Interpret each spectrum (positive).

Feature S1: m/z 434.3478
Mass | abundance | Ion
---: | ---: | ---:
81.0699 | 133 | C6H9+
95.0856 | 150 | C7H11+
109.1013 | 125 | C8H13+
121.1012 | 187 | C9H13+
135.1168 | 203 | C10H15+
247.2423 | 379 | 
265.2527 | 1000 | 
339.2897 | 991 | C21H39O3+
357.2998 | 350 | C21H41O4+
399.3103 | 167 | C23H43O5+
-> C23H48NO6+; most likely C23H44O6 as [M+NH4]+. No structure assigned. (p = 0.98). Observed at 23.7 min.

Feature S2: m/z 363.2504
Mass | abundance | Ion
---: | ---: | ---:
69.9902 | 55 | 
114.1088 | 58 | 
221.0383 | 66 | 
272.0242 | 57 | 
303.2291 | 235 | C18H32NaO2+
363.2504 | 1000 | C20H36NaO4+ (precursor)
-> C20H36NaO4+; most likely C20H36O4 as [M+Na]+. No structure assigned. Likely class: Fatty Acyls. (p = 0.79). Observed at 24.1 min.
Possible structures for C20H36O4 [M+Na]+ (probability): 0.14 12-acetyloxyoctadec-9-enoic acid, CCCCCCC(CC=CCCCCCCCC(=O)O)OC(C)=O | 0.04 8-acetyloxyoctadec-9-enoic acid, CCCCCCCCC=CC(CCCCCCC(=O)O)OC(C)=O | 0.03 CCCCCCC(C)C(C)CC(CC1CCCC(=O)O1)OC(C)=O (in silico) | 0.79 not listed

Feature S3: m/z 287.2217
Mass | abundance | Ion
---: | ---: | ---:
69.0701 | 306 | C5H9+
78.0614 | 107 | 
111.1169 | 1000 | C8H15+
154.1835 | 127 | 
158.0297 | 155 | 
167.9611 | 126 | 
216.9051 | 393 | 
285.0576 | 143 | 
-> Tentatively 2,2,4-Trimethyl-1,3-pentadienol diisobutyrate, CC(C)C(=O)OCC(C)(C)C(OC(=O)C(C)C)C(C)C (C16H30O4, [M+H]+). (p = 0.66). Observed at 23.9 min.
Possible structures for C16H30O4 [M+H]+ (probability): 0.66 2,2,4-Trimethyl-1,3-pentadienol diisobutyrate, CC(C)C(=O)OCC(C)(C)C(OC(=O)C(C)C)C(C)C | 0.03 2,4,4-trimethylpentane-1,3-diyl bis(2-methylpropanoate), CC(C)C(=O)OCC(C)C(OC(=O)C(C)C)C(C)(C)C | 0.31 not listed

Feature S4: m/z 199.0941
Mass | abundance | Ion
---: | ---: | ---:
55.0546 | 37 | C4H7+
63.0487 | 30 | 
65.9827 | 40 | 
69.0700 | 324 | C5H9+
74.0965 | 77 | 
84.9563 | 37 | 
86.0678 | 31 | 
105.0961 | 34 | 
111.1169 | 402 | 
199.0942 | 1000 | C8H16NaO4+ (precursor)
-> Tentative composition C8H16NaO4+. (p = 0.68). Observed at 24.0 min.

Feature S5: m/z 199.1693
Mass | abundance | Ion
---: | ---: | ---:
69.0700 | 652 | C5H9+
74.0965 | 177 | 
83.0856 | 156 | C6H11+
111.1170 | 1000 | C8H15+
114.9157 | 106 | 
121.1012 | 135 | C9H13+
-> C12H23O2+; most likely C12H22O2 as [M+H]+. No structure assigned. (p = 0.87). Observed at 24.2 min.

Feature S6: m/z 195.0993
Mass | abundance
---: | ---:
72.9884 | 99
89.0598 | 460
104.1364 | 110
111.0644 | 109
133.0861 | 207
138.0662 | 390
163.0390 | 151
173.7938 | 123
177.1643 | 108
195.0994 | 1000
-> By mass alone: 138.0662 C6H8N3O+, 133.0861 C6H13O3+, 89.0598 C4H9O2+. No formula scored well. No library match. Observed at 23.9 min.

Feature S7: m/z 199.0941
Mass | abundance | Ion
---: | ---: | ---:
55.0545 | 39 | C4H7+
69.0700 | 295 | C5H9+
71.0494 | 39 | C4H7O+
74.0966 | 35 | 
100.0758 | 52 | 
111.1169 | 495 | 
139.1115 | 39 | 
163.1485 | 56 | 
195.1599 | 38 | 
199.0943 | 1000 | C8H16NaO4+ (precursor)
-> Tentative composition C8H16NaO4+. (p = 0.68). Observed at 23.6 min.

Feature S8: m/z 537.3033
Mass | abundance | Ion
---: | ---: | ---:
111.0325 | 43 | 
195.0037 | 49 | 
290.3220 | 42 | 
316.9162 | 43 | 
319.2244 | 177 | C18H32NaO3+
379.2456 | 183 | C20H36NaO5+
392.6700 | 46 | 
417.2607 | 172 | C23H38NaO5+
477.2822 | 418 | C25H42NaO7+
537.3035 | 1000 | C27H46NaO9+ (precursor)
-> Tentative composition C27H46NaO9+. This spectrum alone may not be enough to confirm it. (p = 0.65). Observed at 23.8 min.

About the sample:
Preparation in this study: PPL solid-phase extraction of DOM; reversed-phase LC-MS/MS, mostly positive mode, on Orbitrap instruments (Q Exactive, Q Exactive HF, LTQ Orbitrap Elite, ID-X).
Run details: run type: pooled QC; method: laboratory 24
Data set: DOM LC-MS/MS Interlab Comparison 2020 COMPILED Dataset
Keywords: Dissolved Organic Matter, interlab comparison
